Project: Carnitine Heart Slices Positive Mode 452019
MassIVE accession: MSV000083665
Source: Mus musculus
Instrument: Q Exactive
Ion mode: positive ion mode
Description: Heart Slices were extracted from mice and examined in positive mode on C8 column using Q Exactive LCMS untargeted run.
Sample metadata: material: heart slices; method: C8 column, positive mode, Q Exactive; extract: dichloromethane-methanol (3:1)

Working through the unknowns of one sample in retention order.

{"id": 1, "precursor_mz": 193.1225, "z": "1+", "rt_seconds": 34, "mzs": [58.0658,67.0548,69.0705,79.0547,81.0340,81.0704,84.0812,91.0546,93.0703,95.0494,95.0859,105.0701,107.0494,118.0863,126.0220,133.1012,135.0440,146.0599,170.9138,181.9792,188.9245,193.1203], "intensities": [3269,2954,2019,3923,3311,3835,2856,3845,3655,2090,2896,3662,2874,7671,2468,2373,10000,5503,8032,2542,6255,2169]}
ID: Neutral losses: C2H4O2 to 133.1012. Fragments with one fitting formula: 133.1012 C10H13+, 107.0494 C7H7O+, 105.0701 C8H9+, 95.0859 C7H11+, 95.0494 C6H7O+, 93.0703 C7H9+, 91.0546 C7H7+, 84.0812 C5H10N+, 81.0704 C6H9+, 81.0340 C5H5O+, 79.0547 C6H7+, 69.0705 C5H9+, 67.0548 C5H7+, 58.0658 C3H8N+. No formula scored well. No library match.

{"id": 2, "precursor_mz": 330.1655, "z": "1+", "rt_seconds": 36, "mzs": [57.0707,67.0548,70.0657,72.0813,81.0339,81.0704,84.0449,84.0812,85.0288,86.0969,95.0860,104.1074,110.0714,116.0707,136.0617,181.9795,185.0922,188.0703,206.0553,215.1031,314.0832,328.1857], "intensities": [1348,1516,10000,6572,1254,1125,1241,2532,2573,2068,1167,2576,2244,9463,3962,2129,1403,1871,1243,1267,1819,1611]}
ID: [M+H]+ of C14H23N3O6; a weak lead is Val-Asp-Pro, CC(C)C(N)C(=O)NC(CC(=O)O)C(=O)N1CCCC1C(=O)O or something close to it.
Fragment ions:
57.0707 = C4H9+
67.0548 = C5H7+
70.0657 = C4H8N+
72.0813 = C4H10N+
81.0339 = C5H5O+
81.0704 = C6H9+
84.0449 = C4H6NO+
84.0812 = C5H10N+
85.0288 = C4H5O2+
86.0969 = C5H12N+
95.0860 = C7H11+
104.1074 = C5H14NO+
110.0714 = C5H8N3+
116.0707 = C5H10NO2+
136.0617 = C4H10NO4+
185.0922 = C8H13N2O3+
188.0703 = C11H10NO2+
215.1031 = C9H15N2O4+
Possible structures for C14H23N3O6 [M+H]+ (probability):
0.67 Val-Asp-Pro, CC(C)C(N)C(=O)NC(CC(=O)O)C(=O)N1CCCC1C(=O)O
0.04 Asp-Val-Pro, CC(C)C(NC(=O)C(N)CC(=O)O)C(=O)N1CCCC1C(=O)O
0.29 not listed

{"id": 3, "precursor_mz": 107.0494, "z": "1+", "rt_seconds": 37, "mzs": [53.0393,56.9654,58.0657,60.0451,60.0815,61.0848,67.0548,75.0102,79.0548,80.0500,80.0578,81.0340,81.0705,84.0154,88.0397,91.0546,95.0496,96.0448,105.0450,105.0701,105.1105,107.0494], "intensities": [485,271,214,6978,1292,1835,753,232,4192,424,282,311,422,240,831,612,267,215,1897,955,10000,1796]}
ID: Composition C7H7O+; not identified further. Possibly formed in the source. Much of the strong signal is not assigned to this ion.

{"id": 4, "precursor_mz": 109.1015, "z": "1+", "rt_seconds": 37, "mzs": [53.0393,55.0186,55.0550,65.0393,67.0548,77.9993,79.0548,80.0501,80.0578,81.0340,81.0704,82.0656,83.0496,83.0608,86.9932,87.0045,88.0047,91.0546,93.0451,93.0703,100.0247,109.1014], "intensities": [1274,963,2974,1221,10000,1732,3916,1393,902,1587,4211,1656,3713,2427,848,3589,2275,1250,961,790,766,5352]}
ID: Tentative composition C8H13+. This scan alone may not settle the call.
Fragment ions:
53.0393 = C4H5+
55.0550 = C4H7+
65.0393 = C5H5+
67.0548 = C5H7+
79.0548 = C6H7+
81.0704 = C6H9+
93.0703 = C7H9+
109.1014 = precursor

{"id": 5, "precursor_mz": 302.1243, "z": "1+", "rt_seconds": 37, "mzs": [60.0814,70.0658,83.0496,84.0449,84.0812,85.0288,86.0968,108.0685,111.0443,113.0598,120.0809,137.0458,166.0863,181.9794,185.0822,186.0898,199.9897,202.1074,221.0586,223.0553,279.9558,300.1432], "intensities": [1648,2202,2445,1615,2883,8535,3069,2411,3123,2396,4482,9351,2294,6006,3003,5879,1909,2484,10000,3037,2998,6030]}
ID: Fragments with one fitting formula: 120.0809 C8H10N+, 111.0443 C6H7O2+, 86.0968 C5H12N+, 85.0288 C4H5O2+, 84.0812 C5H10N+, 84.0449 C4H6NO+, 83.0496 C5H7O+, 70.0658 C4H8N+, 60.0814 C3H10N+. No formula scored well. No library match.

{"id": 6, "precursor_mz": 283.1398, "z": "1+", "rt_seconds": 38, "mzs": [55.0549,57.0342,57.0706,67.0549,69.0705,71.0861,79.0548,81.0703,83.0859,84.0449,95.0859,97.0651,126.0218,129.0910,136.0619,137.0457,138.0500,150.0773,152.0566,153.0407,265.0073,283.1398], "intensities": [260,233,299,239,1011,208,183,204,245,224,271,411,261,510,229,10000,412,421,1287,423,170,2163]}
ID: Fragments with one fitting formula: 69.0705 C5H9+. Tentative formulas, best first: C12H19N4O4+, score 0.32. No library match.

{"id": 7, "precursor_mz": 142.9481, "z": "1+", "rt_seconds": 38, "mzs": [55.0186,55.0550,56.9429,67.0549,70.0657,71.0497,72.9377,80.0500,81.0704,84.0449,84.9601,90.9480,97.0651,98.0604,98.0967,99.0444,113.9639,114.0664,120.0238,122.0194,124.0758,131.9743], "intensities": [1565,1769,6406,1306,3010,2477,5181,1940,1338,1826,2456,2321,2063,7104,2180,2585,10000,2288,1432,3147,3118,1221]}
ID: Likely iron adduct ion: FeC3H5NS+. This scan alone may not settle the call.

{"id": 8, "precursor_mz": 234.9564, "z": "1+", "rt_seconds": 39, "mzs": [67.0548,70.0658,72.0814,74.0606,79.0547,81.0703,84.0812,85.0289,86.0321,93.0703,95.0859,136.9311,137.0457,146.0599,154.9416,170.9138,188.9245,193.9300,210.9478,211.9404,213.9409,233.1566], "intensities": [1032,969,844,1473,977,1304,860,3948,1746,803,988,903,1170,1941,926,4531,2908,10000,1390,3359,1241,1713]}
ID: Likely inorganic or metal-containing ion.

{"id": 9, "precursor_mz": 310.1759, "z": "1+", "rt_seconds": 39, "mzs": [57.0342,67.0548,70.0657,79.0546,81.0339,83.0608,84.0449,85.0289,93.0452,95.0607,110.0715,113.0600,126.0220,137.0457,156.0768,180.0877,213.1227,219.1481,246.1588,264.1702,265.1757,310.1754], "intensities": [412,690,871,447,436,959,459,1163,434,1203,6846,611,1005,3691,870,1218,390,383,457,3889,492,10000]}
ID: Ion C15H24N3O4+, likely [M+H]+ of C15H23N3O4; structure open.
Fragment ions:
57.0342 = C3H5O+
67.0548 = C5H7+
70.0657 = C4H8N+
79.0546 = C6H7+
81.0339 = C5H5O+
83.0608 = C4H7N2+
84.0449 = C4H6NO+
85.0289 = C4H5O2+
93.0452 = C5H5N2+
95.0607 = C5H7N2+
110.0715 = C5H8N3+
113.0600 = C6H9O2+
156.0768 = C6H10N3O2+
264.1702 = C14H22N3O2+
310.1754 = precursor

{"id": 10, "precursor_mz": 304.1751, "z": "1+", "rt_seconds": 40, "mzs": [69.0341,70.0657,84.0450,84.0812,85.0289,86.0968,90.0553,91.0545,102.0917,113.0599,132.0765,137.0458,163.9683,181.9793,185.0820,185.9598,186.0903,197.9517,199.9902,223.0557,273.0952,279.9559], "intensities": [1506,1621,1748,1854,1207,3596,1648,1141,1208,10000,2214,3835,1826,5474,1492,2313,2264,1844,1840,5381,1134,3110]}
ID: Composition C14H26NO6+; not identified further. This scan alone may not settle the call.
Fragment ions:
69.0341 = C4H5O+
85.0289 = C4H5O2+
91.0545 = C7H7+
113.0599 = C6H9O2+
137.0458 = C4H9O5+
185.0820 = C9H13O4+

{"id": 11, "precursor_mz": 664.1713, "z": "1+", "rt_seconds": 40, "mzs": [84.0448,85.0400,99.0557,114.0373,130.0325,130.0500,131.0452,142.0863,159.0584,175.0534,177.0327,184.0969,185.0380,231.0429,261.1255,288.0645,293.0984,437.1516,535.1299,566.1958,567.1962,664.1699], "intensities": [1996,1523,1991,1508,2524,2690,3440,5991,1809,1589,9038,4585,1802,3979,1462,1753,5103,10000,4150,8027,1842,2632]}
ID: Neutral losses: H3PO4 to 566.1958, C5H7NO3 to 535.1299. Fragments with one fitting formula: 130.0500 C5H8NO3+, 99.0557 C4H7N2O+, 85.0400 C3H5N2O+, 84.0448 C4H6NO+. No formula scored well. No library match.

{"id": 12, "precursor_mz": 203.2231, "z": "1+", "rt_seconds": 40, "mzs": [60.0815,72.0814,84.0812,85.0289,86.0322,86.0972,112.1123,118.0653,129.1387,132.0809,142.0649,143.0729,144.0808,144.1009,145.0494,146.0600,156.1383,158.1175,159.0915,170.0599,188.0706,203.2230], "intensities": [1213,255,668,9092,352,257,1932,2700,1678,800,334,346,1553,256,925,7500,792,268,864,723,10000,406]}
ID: Composition C10H27N4+; not identified further. Much of the strong signal is not assigned to this ion.

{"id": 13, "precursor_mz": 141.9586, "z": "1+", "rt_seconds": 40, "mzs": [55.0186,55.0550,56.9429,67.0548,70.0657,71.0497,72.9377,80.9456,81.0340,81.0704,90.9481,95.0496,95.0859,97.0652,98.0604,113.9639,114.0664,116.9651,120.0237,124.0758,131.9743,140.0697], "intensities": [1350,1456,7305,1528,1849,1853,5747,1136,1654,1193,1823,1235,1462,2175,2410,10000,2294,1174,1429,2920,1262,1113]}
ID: Likely iron adduct ion: FeC3H4NO2+.

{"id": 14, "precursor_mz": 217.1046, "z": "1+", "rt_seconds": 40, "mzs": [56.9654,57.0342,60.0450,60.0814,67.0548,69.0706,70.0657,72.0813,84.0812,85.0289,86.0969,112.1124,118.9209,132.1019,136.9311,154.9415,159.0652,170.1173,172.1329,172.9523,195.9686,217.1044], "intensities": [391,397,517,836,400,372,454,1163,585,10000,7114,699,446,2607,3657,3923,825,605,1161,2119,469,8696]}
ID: Fragments with one fitting formula: 112.1124 C7H14N+, 86.0969 C5H12N+, 84.0812 C5H10N+, 72.0813 C4H10N+. No formula scored well. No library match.

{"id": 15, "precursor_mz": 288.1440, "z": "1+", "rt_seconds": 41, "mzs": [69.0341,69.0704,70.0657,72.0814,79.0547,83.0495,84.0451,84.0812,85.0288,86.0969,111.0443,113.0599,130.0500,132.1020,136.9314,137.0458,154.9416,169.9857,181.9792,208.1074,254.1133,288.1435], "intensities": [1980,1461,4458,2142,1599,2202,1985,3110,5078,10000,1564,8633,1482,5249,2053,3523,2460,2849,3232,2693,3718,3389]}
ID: Tentative composition C13H22NO6+. The call may need more than this one scan.
Fragment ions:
69.0341 = C4H5O+
69.0704 = C5H9+
79.0547 = C6H7+
83.0495 = C5H7O+
85.0288 = C4H5O2+
111.0443 = C6H7O2+
113.0599 = C6H9O2+
137.0458 = C4H9O5+
288.1435 = precursor

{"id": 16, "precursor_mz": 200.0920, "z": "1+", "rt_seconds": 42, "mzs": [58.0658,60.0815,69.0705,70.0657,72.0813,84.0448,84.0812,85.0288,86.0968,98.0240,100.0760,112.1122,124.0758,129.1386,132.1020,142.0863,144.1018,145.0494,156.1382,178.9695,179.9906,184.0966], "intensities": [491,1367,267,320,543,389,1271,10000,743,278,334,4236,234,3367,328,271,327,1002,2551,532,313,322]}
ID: Tentative composition C9H14NO4+.
Fragment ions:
58.0658 = C3H8N+
60.0815 = C3H10N+
72.0813 = C4H10N+
84.0812 = C5H10N+
85.0288 = C4H5O2+
86.0968 = C5H12N+
112.1122 = C7H14N+
145.0494 = C6H9O4+

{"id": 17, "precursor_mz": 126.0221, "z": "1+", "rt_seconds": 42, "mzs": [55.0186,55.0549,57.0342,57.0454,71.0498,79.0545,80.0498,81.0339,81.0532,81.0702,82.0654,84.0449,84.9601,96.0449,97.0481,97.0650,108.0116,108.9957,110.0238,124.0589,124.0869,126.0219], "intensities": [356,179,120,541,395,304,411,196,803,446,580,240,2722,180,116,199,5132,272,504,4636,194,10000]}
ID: Best structure, with high confidence: Taurine, NCCS(=O)(=O)O (C2H7NO3S, [M+H]+).

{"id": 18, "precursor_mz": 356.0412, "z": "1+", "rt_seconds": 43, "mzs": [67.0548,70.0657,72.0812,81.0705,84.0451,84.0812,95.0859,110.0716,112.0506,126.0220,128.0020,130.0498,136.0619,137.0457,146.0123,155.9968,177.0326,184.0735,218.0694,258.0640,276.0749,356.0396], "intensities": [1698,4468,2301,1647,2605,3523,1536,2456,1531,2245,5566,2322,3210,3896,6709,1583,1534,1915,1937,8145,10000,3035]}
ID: Fragments with one fitting formula: 130.0498 C5H8NO3+, 112.0506 C4H6N3O+, 110.0716 C5H8N3+, 95.0859 C7H11+, 84.0812 C5H10N+, 84.0451 C4H6NO+, 81.0705 C6H9+, 72.0812 C4H10N+, 70.0657 C4H8N+, 67.0548 C5H7+. No formula scored well. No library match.

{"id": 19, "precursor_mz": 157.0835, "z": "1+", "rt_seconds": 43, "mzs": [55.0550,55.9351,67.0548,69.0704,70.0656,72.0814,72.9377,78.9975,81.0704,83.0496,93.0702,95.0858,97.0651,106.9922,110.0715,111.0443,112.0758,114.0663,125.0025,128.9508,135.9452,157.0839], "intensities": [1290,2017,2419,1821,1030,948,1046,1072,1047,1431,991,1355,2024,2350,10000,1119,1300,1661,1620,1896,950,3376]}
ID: Fragments with one fitting formula: 114.0663 C4H8N3O+, 111.0443 C6H7O2+, 110.0715 C5H8N3+, 83.0496 C5H7O+. No formula scored well. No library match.

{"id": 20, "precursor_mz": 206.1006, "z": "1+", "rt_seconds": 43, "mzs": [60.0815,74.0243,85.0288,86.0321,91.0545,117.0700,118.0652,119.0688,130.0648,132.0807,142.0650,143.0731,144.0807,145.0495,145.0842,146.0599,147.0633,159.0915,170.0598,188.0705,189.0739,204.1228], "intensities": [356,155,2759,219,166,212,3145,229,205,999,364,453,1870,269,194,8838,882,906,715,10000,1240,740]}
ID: [M+H]+ of C11H12N2O2, probably Tryptophan, NC(Cc1c[nH]c2ccccc12)C(=O)O. Class: Indoles and derivatives. The selected precursor is its M+1 isotope peak.

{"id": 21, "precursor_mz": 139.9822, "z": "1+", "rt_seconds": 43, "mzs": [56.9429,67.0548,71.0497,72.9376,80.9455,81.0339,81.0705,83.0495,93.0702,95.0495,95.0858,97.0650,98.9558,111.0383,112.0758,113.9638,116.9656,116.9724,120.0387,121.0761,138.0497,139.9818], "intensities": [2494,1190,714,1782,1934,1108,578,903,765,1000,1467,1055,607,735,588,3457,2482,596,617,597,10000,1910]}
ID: Likely inorganic or metal-containing ion. This scan alone may not settle the call.

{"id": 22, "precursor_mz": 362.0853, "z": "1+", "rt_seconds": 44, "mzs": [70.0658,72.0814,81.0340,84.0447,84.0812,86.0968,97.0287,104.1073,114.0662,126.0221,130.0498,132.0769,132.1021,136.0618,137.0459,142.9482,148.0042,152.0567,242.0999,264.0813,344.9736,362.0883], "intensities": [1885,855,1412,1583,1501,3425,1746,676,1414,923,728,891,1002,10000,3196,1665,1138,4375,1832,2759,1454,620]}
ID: Ion C11H17N5O7P+, likely [M+H]+ of C11H16N5O7P; structure open.
Fragment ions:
70.0658 = C4H8N+
72.0814 = C4H10N+
81.0340 = C5H5O+
84.0447 = C4H6NO+
84.0812 = C5H10N+
86.0968 = C5H12N+
97.0287 = C5H5O2+
104.1073 = C5H14NO+
114.0662 = C4H8N3O+
130.0498 = C5H8NO3+
132.0769 = C4H10N3O2+
132.1021 = C6H14NO2+
137.0459 = C5H5N4O+
362.0883 = precursor
Possible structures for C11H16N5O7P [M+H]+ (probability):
0.30 COP(=O)(O)OCC1OC(n2cnc3c(N)ncnc32)C(O)C1O
0.04 COP(=O)(O)OC1C(CO)OC(n2cnc3c(N)ncnc32)C1O
0.66 not listed
